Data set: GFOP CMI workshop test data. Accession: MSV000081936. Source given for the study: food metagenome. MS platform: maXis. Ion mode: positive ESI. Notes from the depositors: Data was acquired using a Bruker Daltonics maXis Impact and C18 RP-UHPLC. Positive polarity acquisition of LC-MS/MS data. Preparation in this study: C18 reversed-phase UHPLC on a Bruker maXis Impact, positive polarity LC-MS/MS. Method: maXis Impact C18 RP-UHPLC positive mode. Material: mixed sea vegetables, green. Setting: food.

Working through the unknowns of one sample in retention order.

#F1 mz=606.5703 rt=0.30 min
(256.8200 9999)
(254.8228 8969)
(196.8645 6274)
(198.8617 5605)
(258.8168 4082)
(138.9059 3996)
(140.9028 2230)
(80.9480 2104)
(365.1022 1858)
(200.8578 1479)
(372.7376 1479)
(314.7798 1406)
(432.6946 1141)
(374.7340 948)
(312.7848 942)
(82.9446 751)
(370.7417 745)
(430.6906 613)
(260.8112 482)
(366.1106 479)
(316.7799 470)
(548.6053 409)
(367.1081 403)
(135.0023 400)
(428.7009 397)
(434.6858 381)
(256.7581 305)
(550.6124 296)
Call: Reads as inorganic or metal-containing ion.

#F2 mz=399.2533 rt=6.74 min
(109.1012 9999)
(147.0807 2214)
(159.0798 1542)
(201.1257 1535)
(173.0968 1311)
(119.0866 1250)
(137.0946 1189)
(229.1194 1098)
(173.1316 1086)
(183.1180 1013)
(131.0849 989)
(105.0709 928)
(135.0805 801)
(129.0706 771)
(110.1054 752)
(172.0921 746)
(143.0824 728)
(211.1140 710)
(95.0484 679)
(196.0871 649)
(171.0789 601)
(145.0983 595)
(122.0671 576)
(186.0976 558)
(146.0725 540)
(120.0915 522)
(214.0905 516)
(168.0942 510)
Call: Fragments with one fitting formula: 173.1316 C13H17+, 135.0805 C9H11O+, 131.0849 C10H11+, 109.1012 C8H13+. Formula: undetermined. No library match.

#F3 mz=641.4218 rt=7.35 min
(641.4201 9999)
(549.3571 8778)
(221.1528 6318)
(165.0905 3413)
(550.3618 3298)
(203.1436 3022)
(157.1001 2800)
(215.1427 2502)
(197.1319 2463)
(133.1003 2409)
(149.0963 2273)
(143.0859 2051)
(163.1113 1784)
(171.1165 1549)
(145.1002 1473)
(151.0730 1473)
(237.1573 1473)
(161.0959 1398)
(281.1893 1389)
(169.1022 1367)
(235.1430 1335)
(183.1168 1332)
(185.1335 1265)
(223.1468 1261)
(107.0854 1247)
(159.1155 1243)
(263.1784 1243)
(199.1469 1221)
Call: Fragments with one fitting formula: 171.1165 C13H15+, 157.1001 C12H13+, 149.0963 C10H13O+, 145.1002 C11H13+, 143.0859 C11H11+, 133.1003 C10H13+, 107.0854 C8H11+. Formula: undetermined. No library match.

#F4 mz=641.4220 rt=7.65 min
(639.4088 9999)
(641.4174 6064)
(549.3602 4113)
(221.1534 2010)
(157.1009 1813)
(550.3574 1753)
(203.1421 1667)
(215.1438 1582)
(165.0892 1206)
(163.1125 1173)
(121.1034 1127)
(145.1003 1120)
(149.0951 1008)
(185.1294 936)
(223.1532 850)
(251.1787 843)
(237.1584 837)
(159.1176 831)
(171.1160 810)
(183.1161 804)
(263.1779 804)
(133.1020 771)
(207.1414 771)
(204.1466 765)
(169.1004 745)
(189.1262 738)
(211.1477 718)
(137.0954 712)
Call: Mass differences fit C3H9NO2 to 550.3574. Fragments with one fitting formula: 171.1160 C13H15+, 169.1004 C13H13+, 157.1009 C12H13+, 145.1003 C11H13+. Formula: undetermined. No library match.

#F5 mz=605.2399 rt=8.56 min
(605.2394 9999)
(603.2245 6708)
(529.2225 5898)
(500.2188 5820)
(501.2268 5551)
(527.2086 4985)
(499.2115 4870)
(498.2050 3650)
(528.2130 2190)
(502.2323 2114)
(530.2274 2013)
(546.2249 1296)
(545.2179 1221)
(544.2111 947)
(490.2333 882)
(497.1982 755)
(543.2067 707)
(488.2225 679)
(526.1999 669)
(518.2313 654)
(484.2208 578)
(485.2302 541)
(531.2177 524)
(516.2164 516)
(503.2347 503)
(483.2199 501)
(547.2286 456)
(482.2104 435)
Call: Mass differences fit C2H4O2 to 545.2179. Candidate ion formulas, none certain: C35H33N4O6+ (97% of fragment height). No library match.

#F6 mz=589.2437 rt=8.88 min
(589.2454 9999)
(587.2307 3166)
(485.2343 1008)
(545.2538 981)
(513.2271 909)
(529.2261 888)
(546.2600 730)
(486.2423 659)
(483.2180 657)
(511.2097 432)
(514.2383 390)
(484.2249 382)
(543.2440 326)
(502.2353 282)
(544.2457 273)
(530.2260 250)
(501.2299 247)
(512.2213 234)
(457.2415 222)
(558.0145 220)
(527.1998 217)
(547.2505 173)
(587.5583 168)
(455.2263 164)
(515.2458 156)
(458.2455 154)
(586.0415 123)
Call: Best ion formula, uncertain: C35H33N4O5+.

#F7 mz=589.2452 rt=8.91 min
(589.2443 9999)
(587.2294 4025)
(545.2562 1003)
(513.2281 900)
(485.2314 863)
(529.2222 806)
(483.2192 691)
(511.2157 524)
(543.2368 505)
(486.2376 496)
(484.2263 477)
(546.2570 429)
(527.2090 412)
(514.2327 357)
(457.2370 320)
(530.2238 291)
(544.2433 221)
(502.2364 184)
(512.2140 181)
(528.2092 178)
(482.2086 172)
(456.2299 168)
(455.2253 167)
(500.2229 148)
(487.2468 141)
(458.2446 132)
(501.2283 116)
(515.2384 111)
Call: Best ion formula, uncertain: C35H33N4O5+.

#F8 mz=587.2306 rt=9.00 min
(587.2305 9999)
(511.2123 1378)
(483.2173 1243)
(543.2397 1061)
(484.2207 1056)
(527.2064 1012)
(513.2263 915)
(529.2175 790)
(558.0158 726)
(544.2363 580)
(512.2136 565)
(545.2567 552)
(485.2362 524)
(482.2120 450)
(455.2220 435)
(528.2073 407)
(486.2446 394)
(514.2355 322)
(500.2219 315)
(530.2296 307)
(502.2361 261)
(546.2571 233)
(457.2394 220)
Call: Mass differences fit CO2 to 543.2397, C2H4O2 to 527.2064. Formula: undetermined. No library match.

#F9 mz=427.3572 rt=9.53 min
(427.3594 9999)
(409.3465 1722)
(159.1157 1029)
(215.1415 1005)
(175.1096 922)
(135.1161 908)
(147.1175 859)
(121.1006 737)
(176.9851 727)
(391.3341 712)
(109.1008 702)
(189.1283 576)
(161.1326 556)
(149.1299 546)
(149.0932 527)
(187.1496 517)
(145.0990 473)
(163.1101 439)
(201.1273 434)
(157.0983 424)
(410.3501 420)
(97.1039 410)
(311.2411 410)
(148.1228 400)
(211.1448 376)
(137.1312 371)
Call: Mass differences fit H2O to 409.3465, 2 H2O to 391.3341. Candidate ion formulas, none certain: C29H47O2+ (50% of fragment height). Under C29H47O2+: peaks explained: 409.3465 C29H45O+, 391.3341 C29H43+, 215.1415 C15H19O+, 201.1273 C14H17O+, 161.1326 C12H17+, 159.1157 C12H15+, 137.1312 C10H17+, 135.1161 C10H15+, 121.1006 C9H13+, 109.1008 C8H13+. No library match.

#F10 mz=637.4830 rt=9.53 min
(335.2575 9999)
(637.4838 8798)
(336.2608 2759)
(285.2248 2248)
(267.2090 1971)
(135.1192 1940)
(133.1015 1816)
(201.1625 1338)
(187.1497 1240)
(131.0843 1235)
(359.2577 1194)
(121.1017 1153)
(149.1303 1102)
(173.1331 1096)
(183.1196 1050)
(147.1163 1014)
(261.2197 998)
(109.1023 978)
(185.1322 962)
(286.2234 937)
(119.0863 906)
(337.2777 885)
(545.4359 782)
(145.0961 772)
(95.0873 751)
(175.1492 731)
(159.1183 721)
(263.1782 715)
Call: Fragments with one fitting formula: 147.1163 C11H15+, 145.0961 C6H13N2O2+, 133.1015 C10H13+, 121.1017 C9H13+. Formula: undetermined. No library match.

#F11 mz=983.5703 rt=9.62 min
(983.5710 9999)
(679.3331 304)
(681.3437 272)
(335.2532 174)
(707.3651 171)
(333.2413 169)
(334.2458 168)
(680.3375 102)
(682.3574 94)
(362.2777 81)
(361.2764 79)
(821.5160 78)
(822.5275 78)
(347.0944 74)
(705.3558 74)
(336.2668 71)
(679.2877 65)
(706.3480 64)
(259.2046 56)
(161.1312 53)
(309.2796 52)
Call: Mass differences fit C6H10O5 to 821.5160. Fragments with one fitting formula: 161.1312 C12H17+. Formula: undetermined. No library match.

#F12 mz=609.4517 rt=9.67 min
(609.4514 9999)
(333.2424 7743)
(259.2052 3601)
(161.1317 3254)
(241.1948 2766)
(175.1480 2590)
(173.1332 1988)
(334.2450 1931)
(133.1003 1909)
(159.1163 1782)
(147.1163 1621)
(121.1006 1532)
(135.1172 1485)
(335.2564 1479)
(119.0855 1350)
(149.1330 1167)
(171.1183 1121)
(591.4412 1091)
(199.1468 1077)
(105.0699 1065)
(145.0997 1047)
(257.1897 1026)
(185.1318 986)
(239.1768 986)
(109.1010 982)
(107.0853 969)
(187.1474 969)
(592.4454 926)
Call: Best ion formula, uncertain: C39H61O5+.
Assigned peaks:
609.4514 C39H61O5+ precursor
592.4454 C39H60O4+•
591.4412 C39H59O4+ loss of H2O
335.2564 C21H35O3+
333.2424 C21H33O3+
259.2052 C18H27O+
257.1897 C18H25O+
241.1948 C18H25+
199.1468 C15H19+
187.1474 C14H19+
185.1318 C14H17+
175.1480 C13H19+
161.1317 C12H17+
159.1163 C12H15+
149.1330 C11H17+
147.1163 C11H15+
135.1172 C10H15+
133.1003 C10H13+
121.1006 C9H13+
119.0855 C9H11+
109.1010 C8H13+
107.0853 C8H11+
105.0699 C8H9+

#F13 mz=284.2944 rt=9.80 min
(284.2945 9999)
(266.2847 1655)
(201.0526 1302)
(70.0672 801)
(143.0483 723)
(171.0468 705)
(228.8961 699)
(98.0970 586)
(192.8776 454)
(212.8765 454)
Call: Ion C18H38NO+, likely [M+H]+ of C18H37NO; structure open.

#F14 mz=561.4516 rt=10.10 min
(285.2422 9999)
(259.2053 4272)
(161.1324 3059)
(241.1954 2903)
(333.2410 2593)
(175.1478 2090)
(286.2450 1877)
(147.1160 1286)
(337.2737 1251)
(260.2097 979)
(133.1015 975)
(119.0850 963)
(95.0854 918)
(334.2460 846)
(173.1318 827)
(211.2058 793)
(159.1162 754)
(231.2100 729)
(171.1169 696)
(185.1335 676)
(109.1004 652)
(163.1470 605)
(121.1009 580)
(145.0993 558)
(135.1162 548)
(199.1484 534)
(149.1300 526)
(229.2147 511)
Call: Best ion formula, uncertain: C35H61O5+.
Assigned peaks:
337.2737 C21H37O3+
333.2410 C21H33O3+
285.2422 C17H33O3+
259.2053 C18H27O+
241.1954 C18H25+
231.2100 C17H27+
229.2147 C14H29O2+
211.2058 C14H27O+
199.1484 C15H19+
175.1478 C13H19+
173.1318 C13H17+
171.1169 C13H15+
163.1470 C12H19+
161.1324 C12H17+
159.1162 C12H15+
147.1160 C11H15+
135.1162 C10H15+
133.1015 C10H13+
121.1009 C9H13+
119.0850 C9H11+
109.1004 C8H13+
95.0854 C7H11+

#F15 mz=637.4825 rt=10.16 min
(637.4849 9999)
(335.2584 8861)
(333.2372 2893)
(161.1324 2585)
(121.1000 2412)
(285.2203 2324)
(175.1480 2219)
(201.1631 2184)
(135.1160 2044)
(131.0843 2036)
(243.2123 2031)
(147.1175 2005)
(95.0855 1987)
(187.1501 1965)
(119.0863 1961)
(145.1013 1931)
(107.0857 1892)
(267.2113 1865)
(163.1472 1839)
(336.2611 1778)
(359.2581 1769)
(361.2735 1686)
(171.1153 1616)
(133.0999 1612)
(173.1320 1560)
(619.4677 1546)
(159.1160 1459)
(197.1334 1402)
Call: Ion C41H65O5+, likely [M+H]+ of C41H64O5; structure open. Likely class: Glycerolipids.
Assigned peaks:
637.4849 C41H65O5+ precursor
619.4677 C41H63O4+ loss of H2O
361.2735 C23H37O3+
359.2581 C23H35O3+
335.2584 C21H35O3+
285.2203 C20H29O+
267.2113 C20H27+
201.1631 C15H21+
175.1480 C13H19+
173.1320 C13H17+
163.1472 C12H19+
161.1324 C12H17+
159.1160 C12H15+
147.1175 C11H15+
145.1013 C11H13+
135.1160 C10H15+
133.0999 C10H13+
131.0843 C10H11+
121.1000 C9H13+
107.0857 C8H11+
95.0855 C7H11+

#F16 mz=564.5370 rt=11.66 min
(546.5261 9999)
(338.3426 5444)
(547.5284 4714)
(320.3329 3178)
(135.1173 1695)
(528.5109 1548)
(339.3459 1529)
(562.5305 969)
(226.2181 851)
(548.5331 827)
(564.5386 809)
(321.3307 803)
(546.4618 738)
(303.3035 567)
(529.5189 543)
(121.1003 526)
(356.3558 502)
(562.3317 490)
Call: A weak lead: Cer 36:2;O2, C36H69NO3, [M+H]+.
Assigned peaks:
564.5386 C36H70NO3+ precursor
546.5261 C36H68NO2+ loss of H2O
528.5109 C36H66NO+ loss of 2 H2O
338.3426 C22H44NO+
303.3035 C22H39+
135.1173 C10H15+
121.1003 C9H13+

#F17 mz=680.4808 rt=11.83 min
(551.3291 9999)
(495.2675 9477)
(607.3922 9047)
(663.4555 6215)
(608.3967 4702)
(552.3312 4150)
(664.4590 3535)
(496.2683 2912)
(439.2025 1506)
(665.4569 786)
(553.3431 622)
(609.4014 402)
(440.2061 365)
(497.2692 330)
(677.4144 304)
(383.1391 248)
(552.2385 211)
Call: [M+NH4]+ of C42H63O4P, probably Tris(2,4-di-tert-butylphenyl)phosphate, CC(C)(C)c1ccc(OP(=O)(Oc2ccc(C(C)(C)C)cc2C(C)(C)C)Oc2ccc(C(C)(C)C)cc2C(C)(C)C)c(C(C)(C)C)c1. Likely class: Organic phosphoric acids and derivatives.
Assigned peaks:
664.4590 C42H65O4P+•
663.4555 C42H64O4P+ loss of NH3
608.3967 C38H57O4P+•
607.3922 C38H56O4P+ loss of C4H11N
553.3431 C34H50O4P+ loss of C8H17N
551.3291 C34H48O4P+ loss of C8H19N
495.2675 C30H40O4P+ loss of C12H27N
439.2025 C26H32O4P+
Structure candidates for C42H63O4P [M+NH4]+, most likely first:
0.80 Tris(2,4-di-tert-butylphenyl)phosphate, CC(C)(C)c1ccc(OP(=O)(Oc2ccc(C(C)(C)C)cc2C(C)(C)C)Oc2ccc(C(C)(C)C)cc2C(C)(C)C)c(C(C)(C)C)c1
0.20 not listed

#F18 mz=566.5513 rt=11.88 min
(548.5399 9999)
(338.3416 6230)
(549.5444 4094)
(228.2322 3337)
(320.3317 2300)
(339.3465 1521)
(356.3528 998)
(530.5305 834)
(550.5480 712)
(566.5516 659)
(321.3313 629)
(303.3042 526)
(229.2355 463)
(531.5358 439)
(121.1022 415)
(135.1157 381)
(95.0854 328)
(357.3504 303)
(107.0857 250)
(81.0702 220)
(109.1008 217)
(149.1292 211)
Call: A weak lead: Cer 36:1;O2, C36H71NO3, [M+H]+.
Assigned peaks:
566.5516 C36H72NO3+ precursor
548.5399 C36H70NO2+ loss of H2O
530.5305 C36H68NO+ loss of 2 H2O
356.3528 C22H46NO2+
338.3416 C22H44NO+
320.3317 C22H42N+
303.3042 C22H39+
228.2322 C14H30NO+

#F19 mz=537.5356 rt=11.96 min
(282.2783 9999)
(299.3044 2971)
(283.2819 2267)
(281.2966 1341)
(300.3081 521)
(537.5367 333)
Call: Tentatively N-[2-(hexadecanoylamino)ethyl]hexadecanamide, CCCCCCCCCCCCCCCC(=O)NCCNC(=O)CCCCCCCCCCCCCCC or a related isomer (C34H68N2O2, [M+H]+). Likely class: Fatty Acyls.
Assigned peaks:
537.5367 C34H69N2O2+ precursor
299.3044 C18H39N2O+
282.2783 C18H36NO+
Structure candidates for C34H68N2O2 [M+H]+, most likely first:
0.68 N-[2-(hexadecanoylamino)ethyl]hexadecanamide, CCCCCCCCCCCCCCCC(=O)NCCNC(=O)CCCCCCCCCCCCCCC
0.32 not listed

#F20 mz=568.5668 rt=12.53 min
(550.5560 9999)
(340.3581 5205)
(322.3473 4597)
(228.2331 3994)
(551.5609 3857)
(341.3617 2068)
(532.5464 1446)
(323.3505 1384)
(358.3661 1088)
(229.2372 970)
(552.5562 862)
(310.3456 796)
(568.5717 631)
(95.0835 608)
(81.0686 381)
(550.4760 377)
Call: A weak lead: Cer 36:0;O2, C36H73NO3, [M+H]+.
Assigned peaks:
568.5717 C36H74NO3+ precursor
550.5560 C36H72NO2+ loss of H2O
532.5464 C36H70NO+ loss of 2 H2O
358.3661 C22H48NO2+
340.3581 C22H46NO+
322.3473 C22H44N+
310.3456 C21H44N+

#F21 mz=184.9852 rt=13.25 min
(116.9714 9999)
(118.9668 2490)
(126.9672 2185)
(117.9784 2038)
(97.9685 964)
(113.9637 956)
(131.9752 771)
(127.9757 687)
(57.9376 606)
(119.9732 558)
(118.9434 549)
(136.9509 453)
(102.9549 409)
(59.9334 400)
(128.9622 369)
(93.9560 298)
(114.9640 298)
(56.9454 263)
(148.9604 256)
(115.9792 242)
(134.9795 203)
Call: Reads as inorganic or metal-containing ion.
